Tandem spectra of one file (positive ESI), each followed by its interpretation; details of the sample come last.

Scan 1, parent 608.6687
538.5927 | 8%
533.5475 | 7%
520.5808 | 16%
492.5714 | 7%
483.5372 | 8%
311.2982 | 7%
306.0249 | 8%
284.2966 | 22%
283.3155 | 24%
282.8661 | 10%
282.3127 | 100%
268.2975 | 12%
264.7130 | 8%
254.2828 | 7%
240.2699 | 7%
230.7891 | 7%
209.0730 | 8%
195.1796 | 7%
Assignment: Ion formula probably C41H86NO+. This scan alone may not settle the call. Observed at 12.9 min.

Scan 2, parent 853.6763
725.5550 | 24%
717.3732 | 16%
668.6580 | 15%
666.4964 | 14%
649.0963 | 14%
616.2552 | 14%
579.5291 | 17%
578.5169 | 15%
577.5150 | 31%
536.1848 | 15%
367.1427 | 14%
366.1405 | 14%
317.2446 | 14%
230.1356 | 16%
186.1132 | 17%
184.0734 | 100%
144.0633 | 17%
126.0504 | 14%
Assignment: Ion formula probably C49H94N2O7P+. This scan alone may not settle the call. Observed at 13.2 min.

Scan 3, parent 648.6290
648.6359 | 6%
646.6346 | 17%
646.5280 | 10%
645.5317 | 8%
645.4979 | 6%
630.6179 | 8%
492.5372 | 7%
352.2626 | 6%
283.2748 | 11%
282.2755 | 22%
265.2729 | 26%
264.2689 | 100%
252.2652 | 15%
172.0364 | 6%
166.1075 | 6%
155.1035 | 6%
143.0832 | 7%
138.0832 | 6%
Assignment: Likely formula C42H81NO3 ([M+H]+, ion C42H82NO3+). Class: Sphingolipids. Observed at 12.6 min.
Annotated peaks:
264.2689: C18H34N+
630.6179: C42H80NO2+ (H2O lost)
648.6359: C42H82NO3+ (precursor)

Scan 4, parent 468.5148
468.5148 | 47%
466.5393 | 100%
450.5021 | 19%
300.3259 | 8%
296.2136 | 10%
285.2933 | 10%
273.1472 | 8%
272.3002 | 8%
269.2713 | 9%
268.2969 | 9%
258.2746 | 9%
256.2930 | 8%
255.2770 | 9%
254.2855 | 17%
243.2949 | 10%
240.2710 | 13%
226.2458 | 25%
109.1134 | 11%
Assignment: Ion formula probably C31H66NO+. Much of the strong signal is not assigned to this ion. Observed at 12.7 min.

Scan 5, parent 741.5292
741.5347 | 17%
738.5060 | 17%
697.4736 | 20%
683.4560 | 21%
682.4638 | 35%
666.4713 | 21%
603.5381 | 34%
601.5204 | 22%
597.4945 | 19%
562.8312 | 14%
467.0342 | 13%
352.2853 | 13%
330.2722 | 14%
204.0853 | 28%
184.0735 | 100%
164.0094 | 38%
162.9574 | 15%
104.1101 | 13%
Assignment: Ion formula probably C41H75NO8P+. What was isolated is the M+1 isotope of that ion. Observed at 13.2 min.

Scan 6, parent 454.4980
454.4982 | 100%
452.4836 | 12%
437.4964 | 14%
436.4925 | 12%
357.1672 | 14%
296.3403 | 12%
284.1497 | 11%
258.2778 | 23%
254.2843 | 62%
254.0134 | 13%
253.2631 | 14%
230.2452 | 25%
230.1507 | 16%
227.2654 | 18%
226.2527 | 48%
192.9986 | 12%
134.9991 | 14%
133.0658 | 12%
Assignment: Ion formula probably C30H64NO+. Observed at 13.1 min.

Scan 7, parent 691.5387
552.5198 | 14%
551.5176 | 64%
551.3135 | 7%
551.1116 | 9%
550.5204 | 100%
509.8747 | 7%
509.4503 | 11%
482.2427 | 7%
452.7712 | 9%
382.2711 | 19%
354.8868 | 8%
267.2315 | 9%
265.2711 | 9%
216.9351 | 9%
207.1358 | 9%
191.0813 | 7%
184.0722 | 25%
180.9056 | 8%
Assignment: Ion formula probably C37H76N2O7P+. This scan alone may not settle the call. Observed at 13.2 min.
Annotated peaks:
184.0722: C5H15NO4P+
191.0813: C10H11N2O2+
267.2315: C17H31O2+
382.2711: C18H41NO5P+
550.5204: C35H68NO3+

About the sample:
Organism listed for the study: Pseudomonas aeruginosa group
MS platform: maXis
Study design: Sputum samples from people with cystic fibrosis, healthy controls and a control group were grown in artificial media mimicking the CF lung at different pH values. The design tests how medium pH affects the metabolome of the resulting cultures. Raw sputum samples are also included.
Sample metadata: health: cystic fibrosis; setting: pH 6.5; material: sputum culture in artificial CF medium
Title: WinCF pH Experiments
Accession: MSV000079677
